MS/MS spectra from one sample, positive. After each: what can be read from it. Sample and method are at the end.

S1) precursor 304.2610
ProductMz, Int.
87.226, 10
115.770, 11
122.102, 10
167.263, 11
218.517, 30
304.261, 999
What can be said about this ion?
The ion is C18H35NNaO+. This ion alone may not settle the call. Eluted at 149 s. CE 30.

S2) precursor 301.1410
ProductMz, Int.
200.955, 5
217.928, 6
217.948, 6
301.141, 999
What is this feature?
Best ion formula, uncertain: C16H22NaO4+. This scan alone may not settle the call. Eluted at 162 s. CE 30.

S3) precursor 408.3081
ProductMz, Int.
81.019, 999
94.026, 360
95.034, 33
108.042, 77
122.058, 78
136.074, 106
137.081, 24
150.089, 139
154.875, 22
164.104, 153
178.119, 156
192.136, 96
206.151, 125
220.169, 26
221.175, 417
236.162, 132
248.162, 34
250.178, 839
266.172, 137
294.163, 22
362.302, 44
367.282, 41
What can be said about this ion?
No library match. Tentative formulas, best first: C22H43NNaO4+ 0.08. Eluted at 176 s. CE 30.

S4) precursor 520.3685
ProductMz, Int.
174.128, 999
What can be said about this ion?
Best ion formula, uncertain: C36H46N3+. This scan alone may not settle the call. Confidence 0.70. Eluted at 163 s. CE 30.
Peak formulas, by exact mass: 174.128 C12H16N+

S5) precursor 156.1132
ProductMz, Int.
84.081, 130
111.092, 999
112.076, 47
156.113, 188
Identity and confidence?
Ion C7H14N3O+, likely [M+H]+ of C7H13N3O; structure open. Confidence 0.71. Eluted at 172 s. CE 30.
Peak formulas, by exact mass: 84.081 C5H10N+ (loss of C2H4N2O) | 111.092 C6H11N2+ (loss of CH3NO) | 112.076 C6H10NO+ (loss of CH4N2) | 156.113 C7H14N3O+ precursor

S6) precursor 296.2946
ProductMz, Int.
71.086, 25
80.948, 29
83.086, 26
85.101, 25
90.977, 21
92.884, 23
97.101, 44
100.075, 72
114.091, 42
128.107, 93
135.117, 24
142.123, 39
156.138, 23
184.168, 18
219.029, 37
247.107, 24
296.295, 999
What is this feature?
The ion is C19H38NO+. Confidence 0.99. Eluted at 163 s. CE 30.
Peak formulas, by exact mass: 71.086 C5H11+ | 83.086 C6H11+ | 85.101 C6H13+ | 97.101 C7H13+ | 100.075 C5H10NO+ | 114.091 C6H12NO+ | 128.107 C7H14NO+ | 135.117 C10H15+ | 142.123 C8H16NO+ | 156.138 C9H18NO+ | 296.295 C19H38NO+ precursor

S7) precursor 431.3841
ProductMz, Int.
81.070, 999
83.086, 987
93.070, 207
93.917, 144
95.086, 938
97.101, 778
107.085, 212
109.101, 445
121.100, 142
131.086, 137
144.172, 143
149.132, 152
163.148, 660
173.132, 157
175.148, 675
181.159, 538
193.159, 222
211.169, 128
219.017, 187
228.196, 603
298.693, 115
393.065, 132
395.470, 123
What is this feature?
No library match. Tentative formulas, best first: C24H51N2O4+ 0.79. Assuming C24H51N2O4+: main product ions: 228.196 C13H26NO2+, 211.169 C13H23O2+, 193.159 C13H21O+, 181.159 C12H21O+, 175.148 C13H19+, 173.132 C13H17+, 163.148 C12H19+, 149.132 C11H17+, 131.086 C10H11+, 121.100 C9H13+, 109.101 C8H13+, 107.085 C8H11+, 97.101 C7H13+, 95.086 C7H11+, 93.070 C7H9+, 83.086 C6H11+, 81.070 C6H9+. Eluted at 176 s. CE 30.

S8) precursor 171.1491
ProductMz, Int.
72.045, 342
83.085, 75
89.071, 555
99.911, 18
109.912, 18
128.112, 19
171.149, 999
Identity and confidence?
Ion C9H19N2O+, likely [M+H]+ of C9H18N2O; structure open. Confidence 0.90. Eluted at 154 s. CE 30.
Peak formulas, by exact mass: 72.045 C3H6NO+ (loss of C6H13N) | 83.085 C6H11+ (loss of C3H8N2O) | 89.071 C3H9N2O+ (loss of C6H10) | 171.149 C9H19N2O+ precursor
Possible structures for C9H18N2O [M+H]+ (probability): 3-Cyclohexyl-1,1-dimethylurea, CN(C)C(=O)NC1CCCCC1 0.23 | none of these 0.77

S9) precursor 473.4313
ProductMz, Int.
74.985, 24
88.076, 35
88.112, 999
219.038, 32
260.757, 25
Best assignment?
Best ion formula, uncertain: C27H57N2O4+. This ion alone may not settle the call. Confidence 0.78. Eluted at 168 s. CE 30.
Peak formulas, by exact mass: 88.112 C5H14N+

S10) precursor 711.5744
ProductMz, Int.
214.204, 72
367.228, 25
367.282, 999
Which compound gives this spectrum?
Likely the lipid MG 17:0 (C20H40O4, [2M+Na]+). This ion alone may not settle the call. Confidence 0.86. Eluted at 178 s. CE 30.
Peak formulas, by exact mass: 367.282 C20H40NaO4+

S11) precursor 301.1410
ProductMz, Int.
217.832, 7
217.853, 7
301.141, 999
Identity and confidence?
Best ion formula, uncertain: C16H22NaO4+. This scan alone may not settle the call. Eluted at 173 s. CE 30.

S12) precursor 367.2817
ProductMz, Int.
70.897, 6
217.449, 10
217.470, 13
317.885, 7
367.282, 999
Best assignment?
The ion is C20H40NaO4+. This ion alone may not settle the call. Eluted at 179 s. CE 30.

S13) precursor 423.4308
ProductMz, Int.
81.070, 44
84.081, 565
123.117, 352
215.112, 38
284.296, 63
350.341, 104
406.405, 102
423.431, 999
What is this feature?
[M+H]+ of C27H54N2O; probably N-(2,2,6,6-tetramethylpiperidin-4-yl)octadecanamide, CCCCCCCCCCCCCCCCCC(=O)NC1CC(C)(C)NC(C)(C)C1 or a near isomer. Confidence 0.72. Eluted at 152 s. CE 30.
Peak formulas, by exact mass: 81.070 C6H9+ | 84.081 C5H10N+ | 123.117 C9H15+ | 284.296 C18H38NO+ | 350.341 C23H44NO+ (loss of C4H11N) | 406.405 C27H52NO+ (loss of NH3) | 423.431 C27H55N2O+ precursor
Possible structures for C27H54N2O [M+H]+ (probability): N-(2,2,6,6-tetramethylpiperidin-4-yl)octadecanamide, CCCCCCCCCCCCCCCCCC(=O)NC1CC(C)(C)NC(C)(C)C1 0.72 | none of these 0.28

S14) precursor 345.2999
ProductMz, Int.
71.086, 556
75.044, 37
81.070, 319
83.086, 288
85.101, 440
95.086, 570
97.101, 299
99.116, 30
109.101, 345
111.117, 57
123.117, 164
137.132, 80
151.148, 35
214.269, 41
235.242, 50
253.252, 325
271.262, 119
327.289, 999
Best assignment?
Likely the lipid MG 17:0 (C20H40O4, [M+H]+). Confidence 0.76. Eluted at 177 s. CE 30.
Peak formulas, by exact mass: 71.086 C5H11+ | 81.070 C6H9+ | 83.086 C6H11+ | 85.101 C6H13+ | 95.086 C7H11+ | 97.101 C7H13+ | 109.101 C8H13+ | 111.117 C8H15+ | 123.117 C9H15+ | 137.132 C10H17+ | 235.242 C17H31+ | 253.252 C17H33O+ (loss of C3H8O3) | 327.289 C20H39O3+ (loss of H2O)

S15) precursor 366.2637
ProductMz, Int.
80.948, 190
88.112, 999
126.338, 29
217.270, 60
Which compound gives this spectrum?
Best ion formula, uncertain: C21H36NO4+. Confidence 0.55. Eluted at 160 s. CE 30.
Peak formulas, by exact mass: 88.112 C5H14N+

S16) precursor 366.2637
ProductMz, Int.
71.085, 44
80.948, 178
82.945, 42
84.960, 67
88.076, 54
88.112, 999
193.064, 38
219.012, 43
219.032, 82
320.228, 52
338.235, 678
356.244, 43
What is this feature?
The ion is C21H36NO4+. This scan alone may not settle the call. Confidence 0.90. Eluted at 150 s. CE 30.
Peak formulas, by exact mass: 71.085 C5H11+ | 88.076 C4H10NO+ | 88.112 C5H14N+

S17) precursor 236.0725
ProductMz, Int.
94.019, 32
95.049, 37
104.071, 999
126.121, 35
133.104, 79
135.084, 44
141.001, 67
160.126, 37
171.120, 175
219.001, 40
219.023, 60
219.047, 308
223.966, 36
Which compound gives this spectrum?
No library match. No formula scored well. Neutral losses: NH3 to 219.047. Low-mass fragments fit 104.071 C4H10NO2+. Eluted at 161 s. CE 30.

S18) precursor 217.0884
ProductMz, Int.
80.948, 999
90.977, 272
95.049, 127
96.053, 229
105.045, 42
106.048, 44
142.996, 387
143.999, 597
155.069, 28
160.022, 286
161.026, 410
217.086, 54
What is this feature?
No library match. No formula scored well. Neutral losses: C4H8 to 161.026. Low-mass fragments fit 95.049 C6H7O+. Eluted at 160 s. CE 30.

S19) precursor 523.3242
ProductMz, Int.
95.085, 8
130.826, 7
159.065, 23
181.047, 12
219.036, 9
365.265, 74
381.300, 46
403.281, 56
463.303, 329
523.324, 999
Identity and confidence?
Ion C27H48NaO8+, likely [M+Na]+ of C27H48O8; structure open. Confidence 1.00. Eluted at 175 s. CE 30.
Peak formulas, by exact mass: 159.065 C7H11O4+ | 381.300 C23H41O4+ | 403.281 C23H40NaO4+ | 463.303 C25H44NaO6+ (loss of C2H4O2) | 523.324 C27H48NaO8+ precursor
Possible structures for C27H48O8 [M+Na]+ (probability): 2,3-diacetyloxypropyl 12-acetyloxyoctadecanoate, CCCCCCC(CCCCCCCCCCC(=O)OCC(COC(C)=O)OC(C)=O)OC(C)=O 0.30 | 1,3-diacetyloxypropan-2-yl 12-acetyloxyoctadecanoate, CCCCCCC(CCCCCCCCCCC(=O)OC(COC(C)=O)COC(C)=O)OC(C)=O 0.13 | CCCCCCCC(CCCCCCCCCC(=O)OCC(COC(C)=O)OC(C)=O)OC(C)=O 0.10 | 2,3-diacetyloxypropyl 10-acetyloxyoctadecanoate, CCCCCCCCC(CCCCCCCCC(=O)OCC(COC(C)=O)OC(C)=O)OC(C)=O 0.05 | 2,3-diacetyloxypropyl 3-acetyloxyoctadecanoate, CCCCCCCCCCCCCCCC(CC(=O)OCC(COC(C)=O)OC(C)=O)OC(C)=O 0.04 | none of these 0.38

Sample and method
Sample origin: Homo sapiens
Mass spectrometer: Thermo Q Exactive HF hybrid Orbitrap
Material: iPSC-derived cardiomyocytes
Method: reversed phase C18, positive mode
Time: 12 days
Mass range: lowmz
Genotype: wild type
Treatment: fatty acid supplementation
Dataset: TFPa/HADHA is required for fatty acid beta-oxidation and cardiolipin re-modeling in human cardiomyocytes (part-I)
